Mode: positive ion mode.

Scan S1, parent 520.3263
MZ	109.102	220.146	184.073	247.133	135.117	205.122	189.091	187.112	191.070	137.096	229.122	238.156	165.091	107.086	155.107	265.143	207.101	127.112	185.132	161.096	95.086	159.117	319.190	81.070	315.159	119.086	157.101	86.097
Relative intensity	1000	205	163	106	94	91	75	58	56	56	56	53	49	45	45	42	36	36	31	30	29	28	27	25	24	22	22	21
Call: Best ion formula, uncertain: C29H46NO7+. Elutes at 596 s.
Peak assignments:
- 107.086: C8H11+
- 109.102: C8H13+
- 135.117: C10H15+
- 137.096: C9H13O+
- 155.107: C9H15O2+
- 165.091: C10H13O2+
- 184.073: C9H12O4+•
- 187.112: C13H15O+
- 189.091: C12H13O2+
- 191.070: C11H11O3+
- 205.122: C13H17O2+
- 220.146: C14H20O2+•
- 229.122: C15H17O2+
- 247.133: C15H19O3+
- 265.143: C15H21O4+

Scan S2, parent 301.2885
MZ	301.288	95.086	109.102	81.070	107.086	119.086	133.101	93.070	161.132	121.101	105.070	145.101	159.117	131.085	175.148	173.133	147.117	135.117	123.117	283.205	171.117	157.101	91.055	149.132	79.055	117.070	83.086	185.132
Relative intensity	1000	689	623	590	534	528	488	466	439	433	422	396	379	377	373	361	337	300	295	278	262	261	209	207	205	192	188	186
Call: Best ion formula, uncertain: C22H37+. Elutes at 598 s.
Peak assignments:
- 79.055: C6H7+
- 81.070: C6H9+
- 83.086: C6H11+
- 91.055: C7H7+
- 93.070: C7H9+
- 95.086: C7H11+
- 105.070: C8H9+
- 107.086: C8H11+
- 109.102: C8H13+
- 117.070: C9H9+
- 119.086: C9H11+
- 123.117: C9H15+
- 131.085: C10H11+
- 135.117: C10H15+
- 147.117: C11H15+
- 149.132: C11H17+
- 161.132: C12H17+
- 173.133: C13H17+
- 175.148: C13H19+
- 301.288: C22H37+ (precursor)

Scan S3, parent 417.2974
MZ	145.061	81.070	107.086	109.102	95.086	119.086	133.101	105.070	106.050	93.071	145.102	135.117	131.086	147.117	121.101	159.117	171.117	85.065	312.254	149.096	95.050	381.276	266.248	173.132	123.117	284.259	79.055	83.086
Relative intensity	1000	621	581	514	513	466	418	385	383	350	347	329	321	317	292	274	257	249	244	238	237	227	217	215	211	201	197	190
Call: Losses from the precursor: 2 H2O to 381.276. Small ions: 173.132 C13H17+, 171.117 C13H15+, 149.096 C10H13O+, 147.117 C11H15+, 145.061 C5H9N2O3+, 135.117 C10H15+, 131.086 C10H11+, 123.117 C9H15+, 119.086 C9H11+, 109.102 C8H13+, 107.086 C8H11+, 106.050 C3H8NO3+, 105.070 C8H9+, 95.086 C7H11+, 95.050 C6H7O+, 93.071 C7H9+, 85.065 C5H9O+, 83.086 C6H11+, 81.070 C6H9+, 79.055 C6H7+. Elutes at 599 s.

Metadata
Source given for the study: environmental samples
Acquired on: Q Exactive
Preparation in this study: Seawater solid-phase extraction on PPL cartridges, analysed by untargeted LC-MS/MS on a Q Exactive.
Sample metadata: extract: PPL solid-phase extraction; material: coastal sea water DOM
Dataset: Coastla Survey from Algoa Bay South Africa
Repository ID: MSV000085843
